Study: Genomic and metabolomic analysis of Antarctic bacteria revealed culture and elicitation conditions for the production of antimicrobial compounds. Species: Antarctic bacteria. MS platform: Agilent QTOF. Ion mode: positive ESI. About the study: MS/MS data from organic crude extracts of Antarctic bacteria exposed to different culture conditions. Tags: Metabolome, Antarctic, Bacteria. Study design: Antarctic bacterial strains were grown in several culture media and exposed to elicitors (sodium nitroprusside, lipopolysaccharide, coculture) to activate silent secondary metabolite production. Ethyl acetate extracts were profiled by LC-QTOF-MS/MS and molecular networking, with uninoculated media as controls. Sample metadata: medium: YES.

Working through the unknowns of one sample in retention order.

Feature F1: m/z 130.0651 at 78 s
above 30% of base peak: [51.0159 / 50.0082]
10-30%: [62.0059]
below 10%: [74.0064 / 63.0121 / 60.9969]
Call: Best ion formula, uncertain: C9H8N+. Some main peaks are unassigned, so the spectrum may be mixed.

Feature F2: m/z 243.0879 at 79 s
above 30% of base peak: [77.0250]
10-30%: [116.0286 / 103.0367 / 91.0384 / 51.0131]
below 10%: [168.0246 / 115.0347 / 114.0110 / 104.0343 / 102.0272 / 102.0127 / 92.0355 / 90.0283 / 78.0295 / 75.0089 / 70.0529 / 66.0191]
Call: [M+H]+ of C12H10N4O2; best candidate, uncertain: lumichrome, Cc1cc2nc3[nH]c(=O)[nH]c(=O)c3nc2cc1C. This scan alone may not settle the call.
Chance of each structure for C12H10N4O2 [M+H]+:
- lumichrome, Cc1cc2nc3[nH]c(=O)[nH]c(=O)c3nc2cc1C, p=0.52
- not listed, p=0.48

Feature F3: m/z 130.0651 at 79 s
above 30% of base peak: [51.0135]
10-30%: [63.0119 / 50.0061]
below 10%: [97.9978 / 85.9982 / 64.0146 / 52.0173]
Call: Best ion formula, uncertain: C9H8N+. Some main peaks are unassigned, so the spectrum may be mixed.

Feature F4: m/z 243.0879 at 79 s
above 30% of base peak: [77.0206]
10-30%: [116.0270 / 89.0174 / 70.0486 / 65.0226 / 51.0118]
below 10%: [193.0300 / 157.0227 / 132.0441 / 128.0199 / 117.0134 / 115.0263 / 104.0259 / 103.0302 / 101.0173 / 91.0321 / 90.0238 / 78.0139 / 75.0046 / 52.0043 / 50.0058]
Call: Best structure, with high confidence: lumichrome, Cc1cc2nc3[nH]c(=O)[nH]c(=O)c3nc2cc1C (C12H10N4O2, [M+H]+). Class: Pteridines and derivatives. This scan alone may not settle the call.
Chance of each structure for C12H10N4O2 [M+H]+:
- lumichrome, Cc1cc2nc3[nH]c(=O)[nH]c(=O)c3nc2cc1C, p=0.91
- not listed, p=0.09
Peaks:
- 132.0441 = C8H6NO+

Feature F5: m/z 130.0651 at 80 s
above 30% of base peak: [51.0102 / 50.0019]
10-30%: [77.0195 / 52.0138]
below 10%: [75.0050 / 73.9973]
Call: Likely Quinoline, c1ccc2ncccc2c1 (C9H7N, [M+H]+).
Chance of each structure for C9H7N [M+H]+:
- Quinoline, c1ccc2ncccc2c1, p=0.74
- Isoquinoline, c1ccc2cnccc2c1, p=0.06
- not listed, p=0.20
Peaks:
- 50.0019 = C3N+

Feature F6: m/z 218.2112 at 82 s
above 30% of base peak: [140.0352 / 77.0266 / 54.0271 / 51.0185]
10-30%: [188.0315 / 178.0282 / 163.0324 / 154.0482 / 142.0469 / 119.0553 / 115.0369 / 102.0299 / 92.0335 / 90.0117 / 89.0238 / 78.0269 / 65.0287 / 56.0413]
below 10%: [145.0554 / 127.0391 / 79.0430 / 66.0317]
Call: Best ion formula, uncertain: C12H28NO2+. This scan alone may not settle the call. Some main peaks are unassigned, so the spectrum may be mixed.

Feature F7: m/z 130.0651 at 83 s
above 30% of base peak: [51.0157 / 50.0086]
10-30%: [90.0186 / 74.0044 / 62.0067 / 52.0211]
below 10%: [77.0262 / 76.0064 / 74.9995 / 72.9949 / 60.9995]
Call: Best ion formula, uncertain: C9H8N+. Some main peaks are unassigned, so the spectrum may be mixed.

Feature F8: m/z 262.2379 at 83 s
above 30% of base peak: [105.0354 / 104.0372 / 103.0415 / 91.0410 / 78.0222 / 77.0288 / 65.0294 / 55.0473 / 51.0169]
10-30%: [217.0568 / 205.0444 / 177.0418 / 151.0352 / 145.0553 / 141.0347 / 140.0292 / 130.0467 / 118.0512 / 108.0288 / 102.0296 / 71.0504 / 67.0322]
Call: Best ion formula, uncertain: C14H32NO3+. This scan alone may not settle the call. Some main peaks are unassigned, so the spectrum may be mixed.

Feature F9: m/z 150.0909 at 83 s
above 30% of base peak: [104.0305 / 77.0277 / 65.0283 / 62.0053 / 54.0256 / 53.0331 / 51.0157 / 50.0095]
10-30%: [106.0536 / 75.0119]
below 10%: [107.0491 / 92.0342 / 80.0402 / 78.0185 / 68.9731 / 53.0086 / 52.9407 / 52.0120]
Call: Best ion formula, uncertain: C9H12NO+. This scan alone may not settle the call. Some main peaks are unassigned, so the spectrum may be mixed.

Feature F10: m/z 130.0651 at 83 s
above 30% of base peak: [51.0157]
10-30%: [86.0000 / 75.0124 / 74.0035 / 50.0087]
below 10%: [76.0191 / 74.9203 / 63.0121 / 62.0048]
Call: Best ion formula, uncertain: C9H8N+. Some main peaks are unassigned, so the spectrum may be mixed.

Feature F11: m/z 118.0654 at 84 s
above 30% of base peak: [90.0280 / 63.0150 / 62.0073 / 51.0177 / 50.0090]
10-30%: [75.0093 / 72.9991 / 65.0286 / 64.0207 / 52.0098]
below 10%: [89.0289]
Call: Best ion formula, uncertain: C8H8N+. Some main peaks are unassigned, so the spectrum may be mixed.

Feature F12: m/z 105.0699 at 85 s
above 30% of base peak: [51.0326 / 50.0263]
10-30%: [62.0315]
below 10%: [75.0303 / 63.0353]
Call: Best ion formula, uncertain: C8H9+. Some main peaks are unassigned, so the spectrum may be mixed.

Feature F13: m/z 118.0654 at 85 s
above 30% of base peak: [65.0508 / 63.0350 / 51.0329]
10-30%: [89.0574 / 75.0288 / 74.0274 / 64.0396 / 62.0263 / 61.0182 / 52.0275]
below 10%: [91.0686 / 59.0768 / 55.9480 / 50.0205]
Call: Best ion formula, uncertain: C8H8N+. Some main peaks are unassigned, so the spectrum may be mixed.

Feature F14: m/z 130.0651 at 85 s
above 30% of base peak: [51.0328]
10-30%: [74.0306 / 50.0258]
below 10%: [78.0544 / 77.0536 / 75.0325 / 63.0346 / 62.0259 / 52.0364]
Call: Composition C9H8N+; not identified further. This scan alone may not settle the call. Some main peaks are unassigned, so the spectrum may be mixed.

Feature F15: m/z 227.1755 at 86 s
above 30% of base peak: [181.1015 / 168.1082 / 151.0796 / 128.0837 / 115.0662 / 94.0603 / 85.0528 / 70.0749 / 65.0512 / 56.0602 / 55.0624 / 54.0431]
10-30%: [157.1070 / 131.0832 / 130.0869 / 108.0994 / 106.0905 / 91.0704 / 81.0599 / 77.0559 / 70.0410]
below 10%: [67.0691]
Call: Best ion formula, uncertain: C12H23N2O2+. This scan alone may not settle the call. Some main peaks are unassigned, so the spectrum may be mixed.

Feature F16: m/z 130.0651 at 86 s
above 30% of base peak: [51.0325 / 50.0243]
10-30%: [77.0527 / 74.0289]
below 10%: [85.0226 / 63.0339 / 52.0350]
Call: Composition C9H8N+; not identified further. This scan alone may not settle the call. Some main peaks are unassigned, so the spectrum may be mixed.

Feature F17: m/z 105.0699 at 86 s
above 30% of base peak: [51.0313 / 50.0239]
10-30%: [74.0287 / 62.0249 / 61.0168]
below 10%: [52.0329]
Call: Best ion formula, uncertain: C8H9+. Some main peaks are unassigned, so the spectrum may be mixed.

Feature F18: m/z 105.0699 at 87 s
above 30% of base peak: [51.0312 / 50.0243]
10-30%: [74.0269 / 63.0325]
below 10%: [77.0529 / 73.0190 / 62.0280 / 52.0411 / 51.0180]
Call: Best ion formula, uncertain: C8H9+. Some main peaks are unassigned, so the spectrum may be mixed.

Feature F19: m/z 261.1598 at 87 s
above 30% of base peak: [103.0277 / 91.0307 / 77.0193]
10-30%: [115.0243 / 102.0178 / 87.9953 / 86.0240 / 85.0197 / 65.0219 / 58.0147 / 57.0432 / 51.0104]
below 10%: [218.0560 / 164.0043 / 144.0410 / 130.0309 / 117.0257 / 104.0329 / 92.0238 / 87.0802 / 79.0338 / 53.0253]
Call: Best ion formula, uncertain: C15H21N2O2+. This scan alone may not settle the call. Some main peaks are unassigned, so the spectrum may be mixed.

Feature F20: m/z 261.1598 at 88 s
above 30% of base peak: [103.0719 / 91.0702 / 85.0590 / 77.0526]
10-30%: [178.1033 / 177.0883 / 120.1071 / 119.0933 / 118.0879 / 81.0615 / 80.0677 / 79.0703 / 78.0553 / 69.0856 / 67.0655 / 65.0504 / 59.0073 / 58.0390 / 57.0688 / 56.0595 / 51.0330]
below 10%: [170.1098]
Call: Best ion formula, uncertain: C15H21N2O2+. This scan alone may not settle the call. Some main peaks are unassigned, so the spectrum may be mixed.

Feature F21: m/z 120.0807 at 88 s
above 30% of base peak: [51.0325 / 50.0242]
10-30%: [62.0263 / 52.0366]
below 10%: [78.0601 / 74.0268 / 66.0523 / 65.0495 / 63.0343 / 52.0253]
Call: Best ion formula, uncertain: C8H10N+. Some main peaks are unassigned, so the spectrum may be mixed.

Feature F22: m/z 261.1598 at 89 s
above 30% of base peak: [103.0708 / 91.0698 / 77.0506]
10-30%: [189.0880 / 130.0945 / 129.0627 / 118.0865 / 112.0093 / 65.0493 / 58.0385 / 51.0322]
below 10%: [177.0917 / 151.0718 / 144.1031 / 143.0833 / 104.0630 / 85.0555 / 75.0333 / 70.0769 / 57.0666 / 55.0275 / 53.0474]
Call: Best ion formula, uncertain: C15H21N2O2+. This scan alone may not settle the call. Some main peaks are unassigned, so the spectrum may be mixed.
